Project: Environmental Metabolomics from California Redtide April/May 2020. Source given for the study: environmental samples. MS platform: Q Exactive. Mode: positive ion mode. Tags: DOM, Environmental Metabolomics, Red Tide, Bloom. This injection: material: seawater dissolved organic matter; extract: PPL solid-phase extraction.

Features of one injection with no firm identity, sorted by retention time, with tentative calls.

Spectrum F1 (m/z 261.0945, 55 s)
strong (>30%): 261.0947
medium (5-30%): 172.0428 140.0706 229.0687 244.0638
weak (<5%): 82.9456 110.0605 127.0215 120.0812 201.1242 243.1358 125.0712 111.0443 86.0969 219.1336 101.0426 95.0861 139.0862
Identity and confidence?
Mass differences fit CH4O to 229.0687. Fragments with one fitting formula: 125.0712 C6H9N2O+, 111.0443 C6H7O2+, 110.0605 C6H8NO+, 95.0861 C7H11+, 86.0969 C5H12N+.

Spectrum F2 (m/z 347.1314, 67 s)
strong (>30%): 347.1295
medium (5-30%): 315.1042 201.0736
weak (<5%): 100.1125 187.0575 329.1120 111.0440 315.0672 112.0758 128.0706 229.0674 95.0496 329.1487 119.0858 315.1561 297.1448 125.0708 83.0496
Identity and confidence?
Mass differences fit C6H10O4 to 201.0736. Fragments with one fitting formula: 128.0706 C6H10NO2+, 119.0858 C9H11+, 112.0758 C6H10NO+, 111.0440 C6H7O2+, 100.1125 C6H14N+, 95.0496 C6H7O+, 83.0496 C5H7O+.

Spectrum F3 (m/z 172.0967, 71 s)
strong (>30%): 172.0969 [precursor] 96.0449 [C5H6NO+ (C3H8O2 lost)] 113.0600 [C6H9O2+ (C2H5NO lost)] 148.9770 130.9665
medium (5-30%): 154.0861 [C8H12NO2+ (H2O lost)] 85.0654 [C5H9O+ (C3H5NO2 lost)] 107.9508 125.9612 110.0604 [C6H8NO+ (C2H6O2 lost)] 98.0606 [C5H8NO+ (C3H6O2 lost)] 112.0762 [C6H10NO+ (C2H4O2 lost)] 95.0496 [C6H7O+ (C2H7NO2 lost)] 89.9403 84.9602
weak (<5%): 130.0863 [C6H12NO2+ (C2H2O lost)] 83.0497 [C5H7O+ (C3H7NO2 lost)] 131.0704 [C6H11O3+ (C2H3N lost)]
Best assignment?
Ion formula probably C8H14NO3+. Confidence 0.62.

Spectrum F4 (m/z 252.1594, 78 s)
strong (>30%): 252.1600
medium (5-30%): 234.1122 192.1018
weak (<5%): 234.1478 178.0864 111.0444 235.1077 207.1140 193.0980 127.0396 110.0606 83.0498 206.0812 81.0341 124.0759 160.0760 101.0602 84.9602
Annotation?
The ion is C14H22NO3+.

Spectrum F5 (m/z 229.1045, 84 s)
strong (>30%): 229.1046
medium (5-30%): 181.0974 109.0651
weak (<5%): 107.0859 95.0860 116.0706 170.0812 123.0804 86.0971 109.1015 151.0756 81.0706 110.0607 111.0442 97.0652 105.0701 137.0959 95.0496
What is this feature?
Fragments with one fitting formula: 105.0701 C8H9+.

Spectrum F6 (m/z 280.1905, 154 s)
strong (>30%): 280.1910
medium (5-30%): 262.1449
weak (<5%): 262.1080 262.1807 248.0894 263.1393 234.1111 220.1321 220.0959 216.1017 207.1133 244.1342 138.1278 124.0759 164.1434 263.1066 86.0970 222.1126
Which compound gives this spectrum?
Ion formula probably C16H26NO3+.

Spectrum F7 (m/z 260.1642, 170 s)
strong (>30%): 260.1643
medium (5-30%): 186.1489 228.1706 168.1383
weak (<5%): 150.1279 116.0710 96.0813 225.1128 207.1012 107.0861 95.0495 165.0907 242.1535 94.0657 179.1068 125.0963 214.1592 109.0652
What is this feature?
Likely formula C16H21NO2 ([M+H]+, ion C16H22NO2+).

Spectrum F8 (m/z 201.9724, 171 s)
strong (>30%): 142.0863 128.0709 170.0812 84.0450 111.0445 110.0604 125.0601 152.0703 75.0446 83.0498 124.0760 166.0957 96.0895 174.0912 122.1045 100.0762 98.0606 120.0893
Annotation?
Unknown.

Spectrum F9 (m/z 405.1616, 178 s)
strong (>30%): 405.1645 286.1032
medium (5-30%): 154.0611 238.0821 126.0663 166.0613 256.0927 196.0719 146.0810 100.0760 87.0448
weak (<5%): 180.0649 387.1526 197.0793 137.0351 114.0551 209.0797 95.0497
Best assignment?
Fragments with one fitting formula: 166.0613 C7H8N3O2+, 126.0663 C5H8N3O+, 114.0551 C5H8NO2+, 100.0760 C5H10NO+, 87.0448 C4H7O2+.

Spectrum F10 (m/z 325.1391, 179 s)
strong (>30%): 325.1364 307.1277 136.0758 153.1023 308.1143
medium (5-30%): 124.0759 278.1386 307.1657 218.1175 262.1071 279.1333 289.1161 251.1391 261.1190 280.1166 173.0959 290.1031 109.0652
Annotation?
Mass differences fit NH3 to 308.1143, H2O + NH3 to 290.1031, C2H2O3 to 251.1391. Fragments with one fitting formula: 153.1023 C8H13N2O+, 136.0758 C8H10NO+, 124.0759 C7H10NO+, 109.0652 C7H9O+. Possible markers: 136.0758 (tyrosine immonium).

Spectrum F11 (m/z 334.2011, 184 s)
strong (>30%): 334.2017 [precursor]
weak (<5%): 316.1256 316.1591 316.1920 [C19H26NO3+ (H2O lost)] 276.1128 281.1020 299.1112 236.1777 [C15H24O2+•] 176.1427 317.1510 130.0859 [C6H12NO2+] 281.1382 109.0653 [C7H9O+] 288.1278 253.1067 317.1156 272.1653 [C17H22NO2+ (C2H6O2 lost)] 107.0858 [C8H11+]
Annotation?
Likely formula C19H27NO4 ([M+H]+, ion C19H28NO4+). Confidence 0.76.

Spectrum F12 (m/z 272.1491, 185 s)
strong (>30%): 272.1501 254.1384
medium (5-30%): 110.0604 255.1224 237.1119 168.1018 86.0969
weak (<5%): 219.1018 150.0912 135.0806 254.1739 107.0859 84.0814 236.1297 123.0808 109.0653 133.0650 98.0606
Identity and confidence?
The ion is C13H22NO5+.

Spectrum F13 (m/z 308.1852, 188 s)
strong (>30%): 308.1863 [precursor]
medium (5-30%): 291.1344
weak (<5%): 290.1421 290.1762 [C17H24NO3+ (H2O lost)] 290.1038 274.1074 84.0814 [C5H10N+] 264.1961 [C16H26NO2+ (CO2 lost)] 263.1387 124.0760 [C7H10NO+] 262.1082 97.0654 [C6H9O+] 272.1299 291.0969 95.0497 [C6H7O+] 120.0812 [C8H10N+] 272.1660 [C17H22NO2+ (2 H2O lost)] 136.0761 [C8H10NO+]
Annotation?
Ion formula probably C17H26NO4+. Confidence 0.63.

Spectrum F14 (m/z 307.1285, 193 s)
strong (>30%): 307.1284 [precursor] 289.1176
medium (5-30%): 261.1248 [C14H17N2O3+ (CH2O2 lost)] 122.0967 [C8H12N+] 289.1539 275.1390 88.0763 [C4H10NO+] 245.1286 [C14H17N2O2+ (CH2O3 lost)] 262.1075 [C14H16NO4+ (CH3NO lost)] 290.1030 [C15H16NO5+ (NH3 lost)] 244.0973 [C14H14NO3+ (CH5NO2 lost)] 247.1071 124.0759 [C7H10NO+] 218.1183 [C13H16NO2+ (C2H3NO3 lost)] 243.1370 271.1057 123.0805 173.0959 [C12H13O+]
Which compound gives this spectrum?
The ion is C15H19N2O5+. Confidence 0.99.

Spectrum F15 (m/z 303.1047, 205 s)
strong (>30%): 303.1047 [precursor]
medium (5-30%): 245.0997 [C9H18NaO6+ (C2H2O2 lost)] 285.0872
weak (<5%): 285.1235 95.0861 [C7H11+] 128.0821 285.1582 123.0809 271.0719 109.0652 [C7H9O+] 95.0496 [C6H7O+] 81.0705 [C6H9+] 159.1174 107.0860 [C8H11+] 151.0756 [C9H11O2+] 147.0806 [C10H11O+] 97.0655 [C6H9O+] 125.0598 [C7H9O2+]
What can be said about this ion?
Tentatively COC(=O)COCCOCCOCCOCC(=O)O (C11H20O8, [M+Na]+). Likely class: Carboxylic acids and derivatives. This ion alone may not settle the call. Confidence 0.52.

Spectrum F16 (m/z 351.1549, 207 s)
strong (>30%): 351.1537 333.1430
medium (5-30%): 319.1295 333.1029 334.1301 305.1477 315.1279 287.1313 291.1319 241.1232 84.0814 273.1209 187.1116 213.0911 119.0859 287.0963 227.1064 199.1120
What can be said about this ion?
Mass differences fit NH3 to 334.1301, CH4O to 319.1295. Fragments with one fitting formula: 119.0859 C9H11+, 84.0814 C5H10N+. Possible markers: 84.0814 (lysine or pipecolate immonium).

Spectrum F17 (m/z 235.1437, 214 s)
strong (>30%): 203.1179 [C12H15N2O+ (CH4O lost)] 235.1452 [precursor]
medium (5-30%): 217.1340 [C13H17N2O+ (H2O lost)] 217.0995 202.0736
weak (<5%): 175.1235 [C11H15N2+ (C2H4O2 lost)] 146.0841 119.0858 173.1080 188.0941 86.0970 189.0886 175.1115 111.0444 161.0962 190.1222 147.0806 175.0753
Identity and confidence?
Likely formula C13H18N2O2 ([M+H]+, ion C13H19N2O2+). Confidence 0.80.

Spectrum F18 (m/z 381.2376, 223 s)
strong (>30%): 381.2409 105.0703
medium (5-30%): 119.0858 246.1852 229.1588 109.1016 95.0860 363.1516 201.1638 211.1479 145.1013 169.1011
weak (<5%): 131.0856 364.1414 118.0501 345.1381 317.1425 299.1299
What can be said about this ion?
Fragments with one fitting formula: 131.0856 C10H11+, 119.0858 C9H11+, 118.0501 C4H8NO3+, 109.1016 C8H13+, 105.0703 C8H9+, 95.0860 C7H11+.

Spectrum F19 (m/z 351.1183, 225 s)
strong (>30%): 351.1183 [precursor]
medium (5-30%): 259.1084 [C14H15N2O3+ (C2H4O4 lost)] 277.1183 [C14H17N2O4+ (C2H2O3 lost)] 241.0974 [C14H13N2O2+] 287.1021 305.1124 323.1238 [C15H19N2O6+ (CO lost)] 333.1417 290.1023 [C15H16NO5+ (CH3NO2 lost)] 291.0971 240.0863 245.0921 [C13H13N2O3+] 333.1055 141.0910 [C8H13O2+] 319.1287 289.1181
weak (<5%): 287.1308 244.0970 [C14H14NO3+]
Which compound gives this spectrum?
Tentatively O=C(O)CCC(NC(Cc1c[nH]c2ccc(O)cc12)C(=O)O)C(=O)O (C16H18N2O7, [M+H]+). Confidence 0.56.
Structure candidates for C16H18N2O7 [M+H]+, most likely first: O=C(O)CCC(NC(Cc1c[nH]c2ccc(O)cc12)C(=O)O)C(=O)O: 0.56; other: 0.44

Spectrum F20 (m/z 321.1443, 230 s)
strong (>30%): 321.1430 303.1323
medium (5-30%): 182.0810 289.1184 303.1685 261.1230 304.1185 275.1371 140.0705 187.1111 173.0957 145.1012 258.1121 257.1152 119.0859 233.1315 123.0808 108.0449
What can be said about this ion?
Mass differences fit NH3 to 304.1185, CH4O to 289.1184, C2H4O2 to 261.1230. Fragments with one fitting formula: 119.0859 C9H11+, 108.0449 C6H6NO+.

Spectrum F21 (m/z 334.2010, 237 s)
strong (>30%): 334.2019 [precursor]
medium (5-30%): 316.1909 [C19H26NO3+ (H2O lost)]
weak (<5%): 316.1239 176.1431 [C12H18N+] 182.1176 [C10H16NO2+] 316.1575 317.1503 281.1357 97.0653 [C6H9O+] 299.1123 288.1935 95.0496 [C6H7O+] 281.1027 109.0651 [C7H9O+] 95.0859 [C7H11+] 93.0702 [C7H9+] 299.1480 86.0971 [C5H12N+]
Which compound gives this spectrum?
The ion is C19H28NO4+. This scan alone may not settle the call. Confidence 0.95.

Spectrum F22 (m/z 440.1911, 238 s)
strong (>30%): 405.1602 423.1762 359.1500 [C20H23O6+ (CH7NO3 lost)] 387.1461 [C21H23O7+ (2 H2O + NH3 lost)] 405.1168 164.0705 [C9H10NO2+] 341.1392 [C20H21O5+ (CH9NO4 lost)] 423.1260 359.1119 136.0760 387.0977 369.1334 [C21H21O6+ (H9NO3 lost)]
medium (5-30%): 377.1179 313.1429 422.1340 95.0498 [C6H7O+] 377.1653 196.0977 [C10H14NO3+]
What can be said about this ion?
Ion formula probably C21H30NO9+. Confidence 0.84.

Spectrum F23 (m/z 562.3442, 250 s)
strong (>30%): 89.0603 [C4H9O2+] 133.0861 415.2538
medium (5-30%): 177.1123 [C8H17O4+] 87.0446 [C4H7O2+]
weak (<5%): 113.0602 [C6H9O2+] 371.2278 [C16H35O9+] 131.0705 221.1378 327.2017 283.1746 95.0496 83.0498 86.0971 107.0708 239.1492 175.0969 123.0807
Best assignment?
Ion formula probably C24H52NO13+. Confidence 0.66.
Structure candidates for C24H48O13 [M+NH4]+, most likely first: O=CCOCCOCCOCCOCCOCCOCCOCCOCCOCCOCCOCCO: 0.26; COC(=O)CCOCCOCCOCCOCCOCCOCCOCCOCCOCCOCCO: 0.04; other: 0.70

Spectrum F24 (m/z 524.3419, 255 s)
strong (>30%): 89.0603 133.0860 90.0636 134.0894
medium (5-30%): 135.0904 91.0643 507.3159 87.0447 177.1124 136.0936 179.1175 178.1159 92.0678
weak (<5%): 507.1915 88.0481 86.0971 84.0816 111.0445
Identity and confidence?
Fragments with one fitting formula: 89.0603 C4H9O2+, 87.0447 C4H7O2+. Possible markers: 89.0603 (polyethylene glycol unit).

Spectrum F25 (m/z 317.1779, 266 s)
strong (>30%): 317.1790 [precursor]
medium (5-30%): 81.0705 [C6H9+] 93.0704 [C7H9+] 95.0860 [C7H11+] 107.0859 [C8H11+] 173.1325 [C13H17+] 123.1171 [C9H15+] 121.0650 [C8H9O+] 135.0806 163.0754 [C10H11O2+]
weak (<5%): 181.0861 [C10H13O3+] 121.1013 83.0862 [C6H11+] 229.0886 131.0856 [C10H11+] 109.0652 [C7H9O+] 95.0497 [C6H7O+] 79.0549 [C6H7+]
What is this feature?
Ion formula probably C16H29O4S+. This ion alone may not settle the call. Confidence 0.73.
